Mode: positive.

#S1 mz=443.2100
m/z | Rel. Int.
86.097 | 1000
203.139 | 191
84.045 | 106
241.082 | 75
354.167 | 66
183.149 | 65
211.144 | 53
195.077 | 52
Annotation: Low-mass fragments fit 86.097 C5H12N+, 84.045 C4H6NO+. No formula scored well. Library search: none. RT 112 s.

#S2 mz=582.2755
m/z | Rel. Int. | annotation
582.273 | 1000 | C24H41N5NaO10+ precursor
352.184 | 189 | 
290.184 | 163 | C14H25N3NaO2+
110.071 | 93 | C5H8N3+
481.231 | 54 | C22H33N4O8+ loss of C2H8NNaO2
244.129 | 49 | C10H18N3O4+
130.134 | 47 | C6H16N3+
105.033 | 47 | 
160.147 | 42 | 
120.080 | 41 | C8H10N+
Annotation: Likely formula C24H41N5O10 ([M+Na]+, ion C24H41N5NaO10+). A better scan would help confirm this. RT 112 s.

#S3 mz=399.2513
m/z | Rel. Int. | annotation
199.073 | 1000 | C6H16O5P+
299.162 | 434 | C12H28O6P+ (*OP(=O)(OCCOCCCC)OCCOCCCC)
101.096 | 299 | C6H13O+ (*CCOCCCC)
100.076 | 194 | 
83.086 | 182 | C6H11+
98.984 | 176 | H4O4P+
143.011 | 173 | C2H8O5P+
399.252 | 67 | C18H40O7P+ precursor
99.092 | 41 | 
84.081 | 40 | 
Annotation: [M+H]+ of C18H39O7P, probably Tri(butoxyethyl)phosphate, CCCCOCCOP(=O)(OCCOCCCC)OCCOCCCC. Likely class: Organic phosphoric acids and derivatives. RT 316 s.
Possible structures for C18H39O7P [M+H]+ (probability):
- Tri(butoxyethyl)phosphate, CCCCOCCOP(=O)(OCCOCCCC)OCCOCCCC (0.88)
- none of these (0.12)

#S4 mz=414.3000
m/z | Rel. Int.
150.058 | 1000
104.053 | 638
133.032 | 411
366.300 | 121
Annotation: Tentative composition C26H40NO3+. May be an in-source fragment. Some main peaks are unassigned, so the spectrum may be mixed. RT 339 s.

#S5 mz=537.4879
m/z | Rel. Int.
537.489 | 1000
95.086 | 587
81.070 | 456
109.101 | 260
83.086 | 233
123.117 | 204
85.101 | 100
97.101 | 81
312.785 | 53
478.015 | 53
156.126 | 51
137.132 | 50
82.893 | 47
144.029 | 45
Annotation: Formula candidates: C34H65O4+ (score 0.86, explains 74%). Under C34H65O4+: fragments: 137.132 C10H17+, 123.117 C9H15+, 109.101 C8H13+, 97.101 C7H13+, 95.086 C7H11+, 85.101 C6H13+, 83.086 C6H11+, 81.070 C6H9+. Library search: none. RT 319 s.

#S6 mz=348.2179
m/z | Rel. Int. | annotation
120.066 | 1000 | C4H10NO3+
102.055 | 402 | C4H8NO2+
169.101 | 130 | C13H13+ loss of C7H17NO4
141.070 | 124 | C11H9+
143.086 | 88 | C11H11+
183.117 | 81 | C14H15+ loss of C6H15NO4
145.101 | 44 | C11H13+
211.148 | 43 | C16H19+ loss of C4H11NO4
Annotation: Likely formula C20H29NO4 ([M+H]+, ion C20H30NO4+). RT 279 s.

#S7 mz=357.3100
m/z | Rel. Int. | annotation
115.087 | 1000 | C5H11N2O+
357.311 | 184 | C20H41N2O3+ precursor
116.071 | 155 | C5H10NO2+
339.301 | 129 | C20H39N2O2+ loss of H2O
340.285 | 105 | C20H38NO3+ loss of NH3
321.290 | 56 | C20H37N2O+ loss of 2 H2O
133.097 | 54 | C5H13N2O2+
Annotation: Tentatively 2,5-diaminopentanoic acid pentadecanoic acid, CCCCCCCCCCCCCCC(=O)NC(CCCN)C(=O)O or a related isomer (C20H40N2O3, [M+H]+). Likely class: Carboxylic acids and derivatives. RT 290 s.
Possible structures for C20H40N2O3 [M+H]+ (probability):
- 2,5-diaminopentanoic acid pentadecanoic acid, CCCCCCCCCCCCCCC(=O)NC(CCCN)C(=O)O (0.60)
- none of these (0.40)

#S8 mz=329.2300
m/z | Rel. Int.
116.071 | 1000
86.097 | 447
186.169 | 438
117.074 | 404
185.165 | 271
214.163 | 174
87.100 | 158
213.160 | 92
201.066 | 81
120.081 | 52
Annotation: Low-mass fragments fit 120.081 C8H10N+, 116.071 C5H10NO2+, 86.097 C5H12N+. No formula scored well. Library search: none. RT 107 s.

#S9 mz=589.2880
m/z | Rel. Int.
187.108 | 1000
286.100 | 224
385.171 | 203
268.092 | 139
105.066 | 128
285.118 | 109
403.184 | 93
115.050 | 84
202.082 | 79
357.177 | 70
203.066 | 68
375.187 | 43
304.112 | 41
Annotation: Low-mass fragments fit 115.050 C4H7N2O2+, 105.066 C3H9N2O2+. No formula scored well. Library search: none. RT 54 s.

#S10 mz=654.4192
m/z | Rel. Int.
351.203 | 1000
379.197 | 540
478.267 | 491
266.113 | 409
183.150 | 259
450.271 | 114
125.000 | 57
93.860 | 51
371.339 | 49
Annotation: No formula scored well. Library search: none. RT 179 s.

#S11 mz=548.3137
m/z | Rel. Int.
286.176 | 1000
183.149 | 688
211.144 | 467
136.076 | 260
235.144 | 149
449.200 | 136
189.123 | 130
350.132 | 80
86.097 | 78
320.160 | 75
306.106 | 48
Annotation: Low-mass fragments fit 136.076 C8H10NO+, 86.097 C5H12N+. No formula scored well. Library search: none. RT 132 s.

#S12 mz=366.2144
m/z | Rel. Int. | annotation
229.155 | 1000 | C11H21N2O3+ loss of C6H7N3O
110.071 | 989 | C5H8N3+
235.119 | 288 | C11H15N4O2+ loss of C6H13NO2
366.215 | 209 | C17H28N5O4+ precursor
251.150 | 139 | C12H19N4O2+ loss of C5H9NO2
86.097 | 98 | C5H12N+
330.194 | 89 | C17H24N5O2+ loss of 2 H2O
166.061 | 87 | C7H8N3O2+
136.076 | 62 | C8H10NO+
120.081 | 62 | C8H10N+
Annotation: Tentatively CCC(C)C(NC(=O)C1CCCN1C(=O)C(N)Cc1cnc[nH]1)C(=O)O or a related isomer (C17H27N5O4, [M+H]+). RT 84 s.
Possible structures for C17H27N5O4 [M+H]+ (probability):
- CC(C)CC(NC(=O)C1CCCN1C(=O)C(N)Cc1cnc[nH]1)C(=O)O (0.29)
- CCC(C)C(NC(=O)C1CCCN1C(=O)C(N)Cc1cnc[nH]1)C(=O)O (0.21)
- none of these (0.50)

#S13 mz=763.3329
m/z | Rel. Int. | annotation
212.055 | 1000 | C9H10NO5+
244.166 | 874 | C11H22N3O3+
763.334 | 726 | C35H51N6O11S+ precursor
699.333 | 559 | C34H47N6O10+ loss of CH4OS
129.102 | 537 | C6H13N2O+
276.053 | 379 | C10H14NO6S+
147.113 | 367 | C6H15N2O2+
345.111 | 362 | 
226.155 | 320 | C11H20N3O2+
84.081 | 309 | C5H10N+
184.061 | 290 | C8H10NO4+
217.133 | 228 | C13H17N2O+
309.108 | 152 | C14H17N2O6+
130.086 | 143 | C6H12NO2+
Annotation: Tentative composition C35H51N6O11S+. RT 135 s.

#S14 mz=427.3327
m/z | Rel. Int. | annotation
427.333 | 1000 | C27H43N2O2+ precursor
324.326 | 273 | 
201.102 | 234 | C12H13N2O+
409.322 | 125 | C27H41N2O+ loss of H2O
159.092 | 87 | C10H11N2+
130.065 | 72 | C9H8N+
158.084 | 34 | C10H10N2+•
142.065 | 28 | C10H8N+
112.076 | 24 | C6H10NO+
291.011 | 23 | 
157.076 | 22 | C10H9N2+
262.035 | 19 | 
375.433 | 18 | 
Annotation: Ion formula C27H43N2O2+; adduct and structure open. RT 325 s.
Possible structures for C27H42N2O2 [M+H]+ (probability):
- CC(C)CC=CC(C)C1CCC2C3CC(=NO)C4=CC(=NO)CCC4(C)C3CCC12C (0.11)
- none of these (0.89)

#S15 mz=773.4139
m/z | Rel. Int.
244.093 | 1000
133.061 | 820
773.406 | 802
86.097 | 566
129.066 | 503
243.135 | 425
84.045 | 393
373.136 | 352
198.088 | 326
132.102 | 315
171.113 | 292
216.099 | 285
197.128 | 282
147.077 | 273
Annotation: Low-mass fragments fit 171.113 C8H15N2O2+, 147.077 C5H11N2O3+, 129.066 C5H9N2O2+, 86.097 C5H12N+, 84.045 C4H6NO+. No formula scored well. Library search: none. RT 140 s.

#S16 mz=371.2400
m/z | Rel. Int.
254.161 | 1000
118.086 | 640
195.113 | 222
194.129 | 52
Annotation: Low-mass fragments fit 118.086 C5H12NO2+. No formula scored well. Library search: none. RT 32 s.

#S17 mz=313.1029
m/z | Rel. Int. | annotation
137.023 | 1000 | C7H5O3+ loss of C6H12N2O4
159.077 | 627 | C6H11N2O3+ loss of C7H6O4
194.045 | 287 | C9H8NO4+ loss of C4H9NO3
166.050 | 238 | C8H8NO3+ loss of C5H9NO4
295.092 | 209 | C13H15N2O6+ loss of H2O
120.066 | 155 | C4H10NO3+ loss of C9H7NO4
102.055 | 47 | C4H8NO2+
Annotation: Tentatively CC(O)C(NC(=O)CNC(=O)c1cccc(O)c1O)C(=O)O or a related isomer (C13H16N2O7, [M+H]+). Likely class: Carboxylic acids and derivatives. RT 90 s.
Possible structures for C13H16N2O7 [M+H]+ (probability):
- CC(O)C(NC(=O)CNC(=O)c1cccc(O)c1O)C(=O)O (0.60)
- none of these (0.40)

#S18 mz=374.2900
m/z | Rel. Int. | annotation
118.086 | 1000 | C5H12NO2+
338.269 | 218 | C20H36NO3+ loss of 2 H2O
310.273 | 210 | 
292.264 | 110 | C19H34NO+ loss of CH6O4
84.081 | 59 | C5H10N+
Annotation: Likely formula C20H39NO5 ([M+H]+, ion C20H40NO5+). RT 238 s.

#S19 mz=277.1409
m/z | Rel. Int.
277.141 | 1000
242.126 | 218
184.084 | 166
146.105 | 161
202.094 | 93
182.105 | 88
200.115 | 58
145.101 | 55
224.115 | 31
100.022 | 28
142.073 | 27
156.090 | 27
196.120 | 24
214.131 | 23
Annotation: Ion formula C14H22NaO4+; adduct and structure open. Another ion of the same compound would help confirm this. RT 249 s.

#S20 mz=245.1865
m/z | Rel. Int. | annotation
86.097 | 1000 | C5H12N+ loss of C7H13NO3
129.102 | 103 | C6H13N2O+ loss of C6H12O2
245.186 | 100 | C12H25N2O3+ precursor
84.081 | 100 | C5H10N+ loss of C7H15NO3
130.086 | 40 | C6H12NO2+ loss of C6H13NO
Annotation: Tentatively Leucylleucine, CC(C)CC(N)C(=O)NC(CC(C)C)C(=O)O or a related isomer (C12H24N2O3, [M+H]+). Likely class: Carboxylic acids and derivatives. RT 95 s.
Possible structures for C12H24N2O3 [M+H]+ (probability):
- Leucylleucine, CC(C)CC(N)C(=O)NC(CC(C)C)C(=O)O (0.12)
- Isoleucylisoleucine, CCC(C)C(N)C(=O)NC(C(=O)O)C(C)CC (0.06)
- H-Leu-Ile-OH, CCC(C)C(NC(=O)C(N)CC(C)C)C(=O)O (0.06)
- H-Ile-Leu-OH, CCC(C)C(N)C(=O)NC(CC(C)C)C(=O)O (0.03)
- none of these (0.73)

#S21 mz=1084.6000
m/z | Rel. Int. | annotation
360.193 | 1000 | 
263.139 | 699 | C14H19N2O3+
169.134 | 440 | C9H17N2O+
197.129 | 425 | C10H17N2O2+
296.198 | 219 | 
230.115 | 102 | C10H12N7+
707.409 | 82 | 
1002.154 | 70 | 
570.947 | 69 | 
195.076 | 64 | 
213.088 | 51 | 
395.263 | 50 | 
Annotation: Tentatively CC(C)C(NC(=O)C(NC(=O)C1CCCN1C(=O)C(NC(=O)C(CCC(N)=O)NC(=O)C(N)C(C)O)C(C)O)C(C)C)C(=O)NC(C(=O)N1CCCC1C(=O)N1CCCC1C(=O)NC(Cc1ccccc1)C(=O)O)C(C)C or a related isomer (C52H81N11O14, [M+H]+). Likely class: Carboxylic acids and derivatives. RT 180 s.
Possible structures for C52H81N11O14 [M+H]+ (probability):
- CC(C)C(NC(=O)C(NC(=O)C1CCCN1C(=O)C(NC(=O)C(CCC(N)=O)NC(=O)C(N)C(C)O)C(C)O)C(C)C)C(=O)NC(C(=O)N1CCCC1C(=O)N1CCCC1C(=O)NC(Cc1ccccc1)C(=O)O)C(C)C (0.35)
- none of these (0.65)

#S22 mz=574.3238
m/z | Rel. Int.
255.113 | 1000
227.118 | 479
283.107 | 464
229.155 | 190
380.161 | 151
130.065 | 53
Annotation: Low-mass fragments fit 130.065 C9H8N+. No formula scored well. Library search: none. RT 207 s.

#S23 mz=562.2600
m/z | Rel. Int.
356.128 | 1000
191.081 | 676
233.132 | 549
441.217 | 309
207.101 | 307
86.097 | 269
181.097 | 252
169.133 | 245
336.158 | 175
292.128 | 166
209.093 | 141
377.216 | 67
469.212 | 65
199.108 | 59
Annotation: Low-mass fragments fit 86.097 C5H12N+. No formula scored well. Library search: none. RT 101 s.

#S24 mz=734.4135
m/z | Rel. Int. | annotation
413.240 | 1000 | 
86.097 | 272 | C5H12N+
296.161 | 244 | 
316.187 | 226 | 
278.150 | 226 | C14H20N3O3+
199.108 | 163 | C9H15N2O3+
171.113 | 159 | C8H15N2O2+
395.229 | 147 | 
268.165 | 127 | C13H22N3O3+
391.235 | 98 | C20H31N4O4+
126.055 | 94 | C6H8NO2+
219.134 | 93 | C9H19N2O4+
195.113 | 79 | C10H15N2O2+
201.123 | 73 | C9H17N2O3+
Annotation: Tentative composition C35H56N7O10+. RT 155 s.

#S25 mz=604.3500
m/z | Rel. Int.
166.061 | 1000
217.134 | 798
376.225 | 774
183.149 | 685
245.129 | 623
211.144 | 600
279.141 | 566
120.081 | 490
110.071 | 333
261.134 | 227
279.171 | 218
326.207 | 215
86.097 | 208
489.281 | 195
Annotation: Low-mass fragments fit 120.081 C8H10N+, 110.071 C5H8N3+, 86.097 C5H12N+. No formula scored well. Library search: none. RT 170 s.

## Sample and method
The study covers: Pseudomonas, Bacillus
Acquired on: Q Exactive
Preparation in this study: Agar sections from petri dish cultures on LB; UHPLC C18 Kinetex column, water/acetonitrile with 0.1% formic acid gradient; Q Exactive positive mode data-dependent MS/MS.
Medium: LB agar
Time: 72 h
Title: Pseud Bac timecourse 2
